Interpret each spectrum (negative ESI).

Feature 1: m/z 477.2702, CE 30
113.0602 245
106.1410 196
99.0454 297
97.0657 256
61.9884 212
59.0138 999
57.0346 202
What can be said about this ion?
Ion formula probably C23H41O10-. Another ion of the same compound would help confirm this. The spectrum may be mixed. It comes off at 16.2 min.
Peaks: 113.0602 C6H9O2-; 99.0454 C5H7O2-; 97.0657 C6H9O-; 59.0138 C2H3O2-; 57.0346 C3H5O-

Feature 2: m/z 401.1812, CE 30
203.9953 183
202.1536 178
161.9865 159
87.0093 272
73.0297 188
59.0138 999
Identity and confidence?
Ion formula probably C19H29O9-. The spectrum may be mixed. It comes off at 16.2 min.
Peaks: 87.0093 C3H3O3-; 73.0297 C3H5O2-; 59.0138 C2H3O2-

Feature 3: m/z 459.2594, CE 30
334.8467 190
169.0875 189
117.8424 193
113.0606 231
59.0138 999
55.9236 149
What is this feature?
Ion formula probably C23H39O9-. The spectrum may be mixed. It comes off at 16.2 min.
Peaks: 169.0875 C9H13O3-; 113.0606 C6H9O2-; 59.0138 C2H3O2-

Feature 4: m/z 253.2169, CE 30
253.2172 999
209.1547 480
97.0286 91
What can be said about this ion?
Ion C16H29O2-, likely [M-H]- of C16H30O2; structure open. This scan alone may not settle the call. The spectrum may be mixed. It comes off at 16.2 min.
Peaks: 253.2172 C16H29O2- (precursor); 209.1547 C13H21O2- loss of C3H8; 97.0286 C5H5O2-

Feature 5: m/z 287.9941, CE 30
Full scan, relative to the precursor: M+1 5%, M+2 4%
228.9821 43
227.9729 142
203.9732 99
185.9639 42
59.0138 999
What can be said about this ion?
Neutral losses: C2H4O2 to 227.9729. Formula candidates: C8H8N3O5P2-, score 0.63. Top candidate: [M-H]- of C8H9N3O5P2. Assuming C8H8N3O5P2-: main product ions: 227.9729 C6H4N3O3P2-, 203.9732 C4H4N3O3P2-, 59.0138 C2H3O2-. It comes off at 16.2 min.

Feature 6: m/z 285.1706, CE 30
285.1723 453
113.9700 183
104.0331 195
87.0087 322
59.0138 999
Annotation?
Ion formula probably C15H25O5-. The spectrum may be mixed. It comes off at 16.1 min.
Peaks: 285.1723 C15H25O5- (precursor); 87.0087 C3H3O3-; 59.0138 C2H3O2-

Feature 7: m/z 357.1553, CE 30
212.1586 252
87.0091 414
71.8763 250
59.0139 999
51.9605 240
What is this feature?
Ion formula probably C17H25O8-. The spectrum may be mixed. It comes off at 16.1 min.
Peaks: 87.0091 C3H3O3-; 59.0139 C2H3O2-

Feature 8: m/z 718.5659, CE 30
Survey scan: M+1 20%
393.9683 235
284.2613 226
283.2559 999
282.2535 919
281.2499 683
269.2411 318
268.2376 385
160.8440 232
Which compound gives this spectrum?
Composition C40H79NO7P-; not identified further. What was isolated is the M+2 isotope of that ion. It comes off at 16.2 min.

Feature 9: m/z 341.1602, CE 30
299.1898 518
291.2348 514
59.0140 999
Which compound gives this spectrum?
Ion formula probably C17H25O7-. The spectrum may be mixed. It comes off at 16.2 min.

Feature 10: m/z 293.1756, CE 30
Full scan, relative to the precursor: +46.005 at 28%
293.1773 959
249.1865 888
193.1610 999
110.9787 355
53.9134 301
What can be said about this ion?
Ion C17H25O4-, likely [M-H]- of C17H26O4; structure open. It comes off at 16.1 min.

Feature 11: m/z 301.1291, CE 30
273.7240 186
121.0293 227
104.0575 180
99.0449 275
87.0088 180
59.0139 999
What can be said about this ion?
Ion formula probably C14H21O7-. The spectrum may be mixed. It comes off at 16.1 min.
Peaks: 121.0293 C7H5O2-; 99.0449 C5H7O2-; 87.0088 C3H3O3-; 59.0139 C2H3O2-

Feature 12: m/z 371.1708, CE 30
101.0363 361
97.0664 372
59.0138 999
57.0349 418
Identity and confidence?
Ion formula probably C18H27O8-. The spectrum may be mixed. It comes off at 16.1 min.
Peaks: 97.0664 C6H9O-; 59.0138 C2H3O2-; 57.0349 C3H5O-

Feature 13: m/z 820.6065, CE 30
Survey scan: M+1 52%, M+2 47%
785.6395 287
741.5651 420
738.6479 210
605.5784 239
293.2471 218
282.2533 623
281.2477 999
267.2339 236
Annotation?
Probably HexCer 39:1;O3, C45H87NO9, as [M+Cl]-. Another ion of the same compound would help confirm this. It comes off at 16.1 min.
Peaks: 741.5651 C40H82ClO9- loss of C5H5N; 605.5784 C41H78Cl-; 281.2477 C18H33O2-

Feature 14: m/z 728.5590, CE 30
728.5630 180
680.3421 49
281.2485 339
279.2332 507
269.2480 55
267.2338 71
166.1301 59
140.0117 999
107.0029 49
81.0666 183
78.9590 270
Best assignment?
A weak lead: PE O-36:2, C41H80NO7P, [M-H]-. The spectrum may be mixed. It comes off at 16.2 min.
Peaks: 728.5630 C41H79NO7P- (precursor); 281.2485 C18H33O2-; 279.2332 C18H31O2-; 269.2480 C17H33O2-; 267.2338 C17H31O2-; 140.0117 C2H7NO4P-; 78.9590 O3P-

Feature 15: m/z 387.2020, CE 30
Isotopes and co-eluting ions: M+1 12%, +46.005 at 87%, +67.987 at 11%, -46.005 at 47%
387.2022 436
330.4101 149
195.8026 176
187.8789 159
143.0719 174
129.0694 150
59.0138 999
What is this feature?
Ion formula probably C19H31O8-. It comes off at 16.2 min.
Peaks: 387.2022 C19H31O8- (precursor); 143.0719 C7H11O3-; 59.0138 C2H3O2-

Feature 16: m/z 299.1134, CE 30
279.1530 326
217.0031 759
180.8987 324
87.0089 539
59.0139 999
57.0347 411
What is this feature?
Ion formula probably C14H19O7-. The spectrum may be mixed. It comes off at 16.2 min.
Peaks: 87.0089 C3H3O3-; 59.0139 C2H3O2-; 57.0347 C3H5O-

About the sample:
Organism or sample type: Caenorhabditis elegans
Mass spectrometer: Thermo Orbitrap ID-X Tribrid
Genotype: osm-8(dr170) mutant
Medium: NGM plates with OP50, 51 mM NaCl
Method: negative mode lipidomics, C18
Time: day 1 adult
Material: whole worms (day 1 adults)
Sample metadata: sample source: C.Elegans tissue
Project: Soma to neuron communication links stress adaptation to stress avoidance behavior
